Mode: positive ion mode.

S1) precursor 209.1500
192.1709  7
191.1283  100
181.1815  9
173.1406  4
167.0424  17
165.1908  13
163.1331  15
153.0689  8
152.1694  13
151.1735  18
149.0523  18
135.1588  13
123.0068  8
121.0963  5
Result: By mass alone: 163.1331 C8H19O3+, 121.0963 C4H13N2O2+. No confident formula. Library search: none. It comes off at 12.9 min.

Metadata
Organism or sample type: Homo sapiens
Instrument: LTQ Orbitrap Velos
Preparation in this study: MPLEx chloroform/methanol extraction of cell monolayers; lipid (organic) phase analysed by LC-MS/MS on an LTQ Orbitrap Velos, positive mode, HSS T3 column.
Sample: treatment: icMERS-CoV infection; method: lipidomics LC-MS/MS positive mode, HSS T3 column, LTQ Orbitrap Velos; time: 0 h; material: primary human airway epithelial cells
Study: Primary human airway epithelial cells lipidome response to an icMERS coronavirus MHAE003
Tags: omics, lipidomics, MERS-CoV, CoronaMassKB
